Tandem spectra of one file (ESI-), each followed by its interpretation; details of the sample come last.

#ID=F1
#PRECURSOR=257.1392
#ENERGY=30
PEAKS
57.035/32 <C3H5O->
87.009/64 <C3H3O3->
95.051/24
139.075/29
153.093/71 <C9H13O2->
195.177/32
213.113/37 <C11H17O4->
257.140/100 <C13H21O5- (precursor)>
Annotation: The ion is C13H21O5-. A better scan would help confirm this. Confidence 0.97. The spectrum may be mixed. RT 703 s.

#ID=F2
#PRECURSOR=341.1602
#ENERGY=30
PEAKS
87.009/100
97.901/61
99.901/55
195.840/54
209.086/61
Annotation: The ion is C17H25O7-. A better scan would help confirm this. The spectrum may be mixed. RT 703 s.

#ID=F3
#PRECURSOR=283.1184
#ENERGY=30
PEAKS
57.034/53 <C3H5O->
83.050/100 <C5H7O->
99.045/86 <C5H7O2->
216.121/49
Annotation: The ion is C14H19O6-. A better scan would help confirm this. Confidence 0.93. The spectrum may be mixed. RT 703 s.

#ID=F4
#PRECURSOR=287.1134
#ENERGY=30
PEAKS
57.035/5 <C3H5O->
59.014/100 <C2H3O2->
203.974/8
227.974/15
268.985/4
287.115/9 <C13H19O7- (precursor)>
Annotation: Best ion formula, uncertain: C13H19O7-. Confidence 0.56. The spectrum may be mixed. RT 703 s.

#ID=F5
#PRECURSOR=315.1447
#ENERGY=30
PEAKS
59.014/100 <C2H3O2->
73.030/18 <C3H5O2->
87.009/45 <C3H3O3->
97.066/19 <C6H9O->
315.144/27 <C15H23O7- (precursor)>
Annotation: Best ion formula, uncertain: C15H23O7-. Confidence 0.84. The spectrum may be mixed. RT 705 s.

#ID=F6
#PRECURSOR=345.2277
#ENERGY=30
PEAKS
53.084/18
57.035/24 <C3H5O->
59.014/100 <C2H3O2->
87.009/31 <C3H3O3->
95.050/18 <C6H7O->
105.130/17
107.005/20
274.023/18
312.822/17
Annotation: The ion is C18H33O6-. A better scan would help confirm this. Confidence 0.96. The spectrum may be mixed. RT 702 s.

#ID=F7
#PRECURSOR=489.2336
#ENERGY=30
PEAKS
59.014/100 <C2H3O2->
87.009/63 <C3H3O3->
107.884/41
165.974/35
Annotation: Best ion formula, uncertain: C23H37O11-. This ion alone may not settle the call. Confidence 0.68. The spectrum may be mixed. RT 704 s.

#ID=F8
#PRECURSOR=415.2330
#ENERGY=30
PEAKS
59.014/100 <C2H3O2->
68.972/16
87.009/35 <C3H3O3->
143.072/19 <C7H11O3->
284.172/18
341.290/16
Annotation: Best ion formula, uncertain: C21H35O8-. A better scan would help confirm this. Confidence 0.88. The spectrum may be mixed. RT 703 s.

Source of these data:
Instrument: Thermo Orbitrap ID-X Tribrid
Study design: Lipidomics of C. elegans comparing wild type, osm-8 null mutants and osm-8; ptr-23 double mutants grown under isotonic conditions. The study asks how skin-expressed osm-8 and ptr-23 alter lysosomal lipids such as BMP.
Run details: run type: pooled QC; method: negative mode lipidomics, C18; material: Worms; chromatography: Reversed phase; Thermo Accucore Vanquish C18+ UHPLC (100 x 2.1mm, 1.5um)
Title: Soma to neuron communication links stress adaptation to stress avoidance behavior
